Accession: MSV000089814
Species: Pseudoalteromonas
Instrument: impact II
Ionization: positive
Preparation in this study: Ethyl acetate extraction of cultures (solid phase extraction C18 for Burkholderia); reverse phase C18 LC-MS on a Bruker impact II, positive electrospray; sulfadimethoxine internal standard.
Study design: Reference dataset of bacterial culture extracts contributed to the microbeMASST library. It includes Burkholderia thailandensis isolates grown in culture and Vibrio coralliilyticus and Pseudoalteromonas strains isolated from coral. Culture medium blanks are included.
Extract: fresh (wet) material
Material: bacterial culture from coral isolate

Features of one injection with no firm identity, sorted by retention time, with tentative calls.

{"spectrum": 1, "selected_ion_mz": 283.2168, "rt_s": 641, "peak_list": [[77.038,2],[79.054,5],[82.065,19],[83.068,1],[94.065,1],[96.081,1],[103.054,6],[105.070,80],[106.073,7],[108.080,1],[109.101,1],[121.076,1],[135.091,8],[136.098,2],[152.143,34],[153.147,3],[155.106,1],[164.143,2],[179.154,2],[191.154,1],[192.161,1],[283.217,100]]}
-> Candidate ion formulas, none certain: C19H27N2+, score 0.51. Top candidate: [M+H]+ of C19H26N2. Under C19H27N2+: fragment formulas: 152.143 C10H18N+, 135.091 C8H11N2+, 105.070 C8H9+, 103.054 C8H7+, 82.065 C5H8N+, 79.054 C6H7+. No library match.

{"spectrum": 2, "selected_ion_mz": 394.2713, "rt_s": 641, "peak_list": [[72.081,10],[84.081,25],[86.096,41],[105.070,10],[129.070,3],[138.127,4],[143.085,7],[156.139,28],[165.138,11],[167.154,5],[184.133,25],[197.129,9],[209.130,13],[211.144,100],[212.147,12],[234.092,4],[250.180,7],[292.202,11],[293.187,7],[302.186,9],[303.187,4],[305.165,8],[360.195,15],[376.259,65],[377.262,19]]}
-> By mass alone: 167.154 C10H19N2+, 165.138 C10H17N2+, 156.139 C9H18NO+, 105.070 C8H9+, 86.096 C5H12N+, 84.081 C5H10N+, 72.081 C4H10N+. No confident formula. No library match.

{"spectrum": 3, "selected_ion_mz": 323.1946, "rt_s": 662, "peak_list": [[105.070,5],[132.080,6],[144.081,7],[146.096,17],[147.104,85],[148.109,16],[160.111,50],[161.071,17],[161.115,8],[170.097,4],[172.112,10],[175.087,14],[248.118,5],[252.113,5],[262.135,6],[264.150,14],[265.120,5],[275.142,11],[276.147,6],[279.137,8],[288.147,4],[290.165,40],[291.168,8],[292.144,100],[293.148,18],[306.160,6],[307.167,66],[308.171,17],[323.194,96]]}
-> Composition C20H24N3O+; not identified further. Likely class: Pyrroles. What was isolated is the M+1 isotope of that ion. Estimated probability 0.92.

{"spectrum": 4, "selected_ion_mz": 270.2068, "rt_s": 663, "peak_list": [[70.065,40,"C4H8N+"],[95.086,6,"C7H11+ loss of C8H17NO3"],[105.070,8,"C8H9+ loss of C7H19NO3"],[116.071,100,"C5H10NO2+ loss of C10H18O"],[224.201,6,"C14H26NO+ loss of CH2O2"],[270.206,31,"precursor"]]}
-> C15H28NO3+; most likely C15H27NO3 as [M+H]+. No structure assigned. Likely class: Carboxylic acids and derivatives. Estimated probability 0.78.
Ranked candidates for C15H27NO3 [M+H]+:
  0.30 1-decanoylpyrrolidine-2-carboxylic acid, CCCCCCCCCC(=O)N1CCCC1C(=O)O
  0.70 other

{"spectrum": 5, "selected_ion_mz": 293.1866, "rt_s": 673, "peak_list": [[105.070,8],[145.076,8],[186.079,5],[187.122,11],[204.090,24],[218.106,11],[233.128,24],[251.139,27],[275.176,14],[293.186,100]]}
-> Mass differences fit H2O to 275.176, C3H6 to 251.139. By mass alone: 145.076 C9H9N2+, 105.070 C8H9+. Candidate ion formulas, none certain: C16H25N2O3+, score 0.29. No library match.

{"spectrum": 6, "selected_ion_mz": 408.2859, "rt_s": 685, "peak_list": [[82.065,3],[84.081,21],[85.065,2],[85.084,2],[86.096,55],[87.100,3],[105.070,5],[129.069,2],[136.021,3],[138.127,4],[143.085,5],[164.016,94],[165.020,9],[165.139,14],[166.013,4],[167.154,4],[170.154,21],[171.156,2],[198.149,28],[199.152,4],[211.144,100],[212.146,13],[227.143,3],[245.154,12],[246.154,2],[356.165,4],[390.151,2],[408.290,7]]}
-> By mass alone: 165.139 C10H17N2+, 143.085 C11H11+, 86.096 C5H12N+, 84.081 C5H10N+. No confident formula. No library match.

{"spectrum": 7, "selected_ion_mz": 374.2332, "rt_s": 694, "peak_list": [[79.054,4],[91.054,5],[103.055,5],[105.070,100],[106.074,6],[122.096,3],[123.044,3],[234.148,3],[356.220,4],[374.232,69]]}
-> Candidate ion formulas, none certain: C22H32NO4+, score 0.84. Top candidate: [M+H]+ of C22H31NO4. Under C22H32NO4+: assigned ions: 105.070 C8H9+, 103.055 C8H7+, 91.054 C7H7+, 79.054 C6H7+. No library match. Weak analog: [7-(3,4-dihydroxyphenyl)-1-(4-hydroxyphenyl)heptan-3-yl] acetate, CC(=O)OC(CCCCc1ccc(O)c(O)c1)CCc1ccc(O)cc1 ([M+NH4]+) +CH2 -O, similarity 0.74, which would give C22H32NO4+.

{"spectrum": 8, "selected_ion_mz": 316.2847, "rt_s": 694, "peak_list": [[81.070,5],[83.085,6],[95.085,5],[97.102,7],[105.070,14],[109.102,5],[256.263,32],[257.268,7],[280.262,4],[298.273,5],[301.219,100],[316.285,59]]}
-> Tentative composition C18H38NO3+. The call may need more than this one scan.

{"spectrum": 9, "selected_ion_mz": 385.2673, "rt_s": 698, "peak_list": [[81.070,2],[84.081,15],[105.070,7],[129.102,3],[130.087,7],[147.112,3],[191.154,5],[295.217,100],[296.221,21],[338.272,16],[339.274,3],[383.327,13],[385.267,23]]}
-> By mass alone: 130.087 C6H12NO2+, 105.070 C8H9+, 84.081 C5H10N+. Candidate ion formulas, none certain: C20H37N2O5+, score 0.15. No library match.

{"spectrum": 10, "selected_ion_mz": 336.2076, "rt_s": 703, "peak_list": [[105.070,2],[132.080,1],[134.096,1],[135.055,3,"C7H7N2O+"],[144.081,1],[146.096,2],[160.112,2],[161.071,2],[161.120,16,"C11H15N+•"],[162.123,2],[174.127,10,"C12H16N+ loss of C9H10N2O"],[175.087,4,"C10H11N2O+ loss of C11H15N"],[186.127,2],[198.091,1],[248.118,1],[252.112,2],[253.120,1],[264.114,1],[264.150,1],[266.129,1],[275.141,2],[276.149,10,"C18H18N3+ loss of C3H8O"],[277.153,2],[279.137,1],[288.150,1],[292.144,63,"C18H18N3O+ loss of C3H8"],[293.148,12],[294.150,1],[304.181,3,"C20H22N3+ loss of CH4O"],[305.185,1],[306.160,9,"C19H20N3O+ loss of C2H6"],[307.166,7,"C19H21N3O+•"],[308.170,2],[321.183,9,"C20H23N3O+•"],[322.188,2],[336.206,100,"precursor"]]}
-> Tentatively CCc1[nH]c(C=C2N=C(c3ccc[nH]3)C=C2OC)c2c1CCCC2C or a related isomer (C21H25N3O, [M+H]+). Likely class: Pyrroles. Estimated probability 0.51.
Ranked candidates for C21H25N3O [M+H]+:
  0.17 CCc1[nH]c(C=C2N=C(c3ccc[nH]3)C=C2OC)c2c1CCCC2C
  0.12 CCC1CCCc2c(C)[nH]c(C=c3[nH]c(=C4C=CC=N4)cc3OC)c21 (in silico)
  0.71 other

{"spectrum": 11, "selected_ion_mz": 425.3164, "rt_s": 710, "peak_list": [[105.070,100,"C8H9+"],[106.073,9],[107.050,5],[147.043,7,"C9H7O2+"],[197.080,4],[263.128,5],[425.316,97,"precursor"]]}
-> Composition C27H41N2O2+; not identified further. A better scan would help confirm this. Estimated probability 0.92.

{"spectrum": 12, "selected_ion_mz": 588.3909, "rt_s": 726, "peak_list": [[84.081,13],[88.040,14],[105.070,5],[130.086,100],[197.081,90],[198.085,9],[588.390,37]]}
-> By mass alone: 130.086 C6H12NO2+, 105.070 C8H9+, 84.081 C5H10N+. Candidate ion formulas, none certain: C34H54NO7+, score 0.12. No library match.

{"spectrum": 13, "selected_ion_mz": 406.3075, "rt_s": 730, "peak_list": [[93.045,4,"C5H5N2+"],[95.060,6,"C5H7N2+"],[105.070,11,"C8H9+"],[110.071,100,"C5H8N3+"],[111.075,6],[156.077,39,"C6H10N3O2+"],[406.305,49,"precursor"]]}
-> C23H40N3O3+; most likely C23H39N3O3 as [M+H]+. No structure assigned. Likely class: Carboxylic acids and derivatives. Estimated probability 0.99.

{"spectrum": 14, "selected_ion_mz": 286.1803, "rt_s": 736, "peak_list": [[77.038,2],[79.054,6,"C6H7+"],[103.054,8,"C8H7+ loss of C10H17NO2"],[105.070,100,"C8H9+ loss of C10H15NO2"],[106.073,8],[126.054,4,"C6H8NO2+ loss of C12H16"],[182.118,4],[286.180,31,"precursor"]]}
-> Tentative composition C18H24NO2+. Estimated probability 0.73.

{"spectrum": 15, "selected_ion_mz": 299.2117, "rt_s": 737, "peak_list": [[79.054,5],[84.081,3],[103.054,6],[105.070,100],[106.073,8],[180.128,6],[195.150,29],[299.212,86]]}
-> By mass alone: 105.070 C8H9+, 103.054 C8H7+. Candidate ion formulas, none certain: C19H27N2O+, score 0.27. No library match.

{"spectrum": 16, "selected_ion_mz": 294.1702, "rt_s": 740, "peak_list": [[105.070,8,"C8H9+ loss of C8H15NO4"],[188.106,7,"C12H14NO+ loss of C4H10O3"],[205.073,7,"C11H11NO3+•"],[210.112,13,"C11H16NO3+ loss of C5H8O"],[219.089,7,"C12H13NO3+•"],[234.112,5,"C13H16NO3+ loss of C3H8O"],[252.123,26,"C13H18NO4+ loss of C3H6"],[276.160,14],[294.170,100,"precursor"]]}
-> Tentative composition C16H24NO4+. Estimated probability 0.70.
